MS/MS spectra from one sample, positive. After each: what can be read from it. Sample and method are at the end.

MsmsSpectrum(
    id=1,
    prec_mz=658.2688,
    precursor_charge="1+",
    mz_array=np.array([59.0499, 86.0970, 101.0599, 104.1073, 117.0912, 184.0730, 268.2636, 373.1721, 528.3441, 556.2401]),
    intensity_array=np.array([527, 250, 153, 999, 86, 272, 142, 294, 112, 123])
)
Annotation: Ranked ion formulas (unconfirmed): C34H44NO10S+ 0.11. By mass alone: 117.0912 C6H13O2+, 104.1073 C5H14NO+, 101.0599 C5H9O2+, 86.0970 C5H12N+, 59.0499 C3H7O+. Elutes at 24.5 min.

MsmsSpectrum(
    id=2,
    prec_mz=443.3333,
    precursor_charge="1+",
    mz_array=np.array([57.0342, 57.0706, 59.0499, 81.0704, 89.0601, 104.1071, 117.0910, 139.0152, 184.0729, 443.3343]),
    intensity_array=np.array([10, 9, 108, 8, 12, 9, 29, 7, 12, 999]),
    label=["C3H5O+", "C4H9+", "C3H7O+", "C6H9+", "", "", "C6H13O2+", "", "", "C23H48NaO6+ precursor"]
)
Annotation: Ion formula probably C23H48NaO6+. Estimated probability 0.52. Elutes at 24.5 min.
Chance of each structure for C23H48O6 [M+Na]+: CCCCCCCCOC(C)COC(C)COC(C)COC(C)COC(C)CO, p=9%; CCCCCCCCOCC(C)OCC(C)OCC(C)OCC(C)OCC(C)O (in silico), p=7%; CCCCOCC(C)OCC(C)OCC(C)OCC(C)OCC(C)OCCCC, p=4%; not listed, p=80%

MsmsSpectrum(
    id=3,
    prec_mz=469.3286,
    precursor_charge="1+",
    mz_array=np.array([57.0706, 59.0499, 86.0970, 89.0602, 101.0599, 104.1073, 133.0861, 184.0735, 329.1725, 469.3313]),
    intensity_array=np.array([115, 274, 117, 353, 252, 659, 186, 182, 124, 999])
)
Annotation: Ranked ion formulas (unconfirmed): C25H45N2O6+ 0.24. By mass alone: 133.0861 C6H13O3+, 104.1073 C5H14NO+, 101.0599 C5H9O2+, 89.0602 C4H9O2+, 86.0970 C5H12N+, 59.0499 C3H7O+, 57.0706 C4H9+. Elutes at 24.5 min.

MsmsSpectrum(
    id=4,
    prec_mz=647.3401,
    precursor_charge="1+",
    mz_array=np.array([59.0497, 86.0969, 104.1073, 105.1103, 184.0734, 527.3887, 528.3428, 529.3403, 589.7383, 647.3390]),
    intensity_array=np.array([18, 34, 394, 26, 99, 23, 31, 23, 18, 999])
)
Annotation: By mass alone: 104.1073 C5H14NO+, 86.0969 C5H12N+. Elutes at 24.5 min.

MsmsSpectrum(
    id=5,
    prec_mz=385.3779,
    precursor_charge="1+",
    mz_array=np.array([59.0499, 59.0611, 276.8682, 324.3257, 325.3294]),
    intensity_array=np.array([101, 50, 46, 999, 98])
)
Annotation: Ion formula probably C23H49N2O2+. Elutes at 24.5 min.

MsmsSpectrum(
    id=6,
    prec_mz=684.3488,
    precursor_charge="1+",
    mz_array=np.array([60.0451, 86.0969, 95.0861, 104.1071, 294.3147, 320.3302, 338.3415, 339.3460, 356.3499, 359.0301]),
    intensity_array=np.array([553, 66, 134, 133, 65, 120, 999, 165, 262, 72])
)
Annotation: By mass alone: 104.1071 C5H14NO+, 95.0861 C7H11+, 86.0969 C5H12N+, 60.0451 C2H6NO+. Elutes at 24.5 min.

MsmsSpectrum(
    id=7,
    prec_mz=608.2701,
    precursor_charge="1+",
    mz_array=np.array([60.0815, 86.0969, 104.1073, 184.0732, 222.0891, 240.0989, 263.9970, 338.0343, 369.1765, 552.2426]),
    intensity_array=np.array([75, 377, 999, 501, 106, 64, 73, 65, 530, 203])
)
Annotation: By mass alone: 104.1073 C5H14NO+, 86.0969 C5H12N+, 60.0815 C3H10N+. Elutes at 24.6 min.

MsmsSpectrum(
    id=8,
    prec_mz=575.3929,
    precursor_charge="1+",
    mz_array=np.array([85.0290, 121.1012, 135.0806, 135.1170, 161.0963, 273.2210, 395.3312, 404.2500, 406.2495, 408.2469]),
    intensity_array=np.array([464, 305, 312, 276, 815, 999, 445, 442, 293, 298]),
    label=["C4H5O2+", "C9H13+", "C9H11O+", "C10H15+", "C11H13O+", "C19H29O+", "C28H43O+", "", "", ""]
)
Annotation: Ion formula probably C34H55O7+. This scan alone may not settle the call. Estimated probability 0.87. Elutes at 24.6 min.

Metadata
Species: Bathymodiolus azoricus
MS platform: Q Exactive
Study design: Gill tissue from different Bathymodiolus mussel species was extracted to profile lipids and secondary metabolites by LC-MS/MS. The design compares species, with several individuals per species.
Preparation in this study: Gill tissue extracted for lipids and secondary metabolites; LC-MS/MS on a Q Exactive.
This injection: material: gill tissue
Title: Bathymodiolus comp
Tags: metabolomics
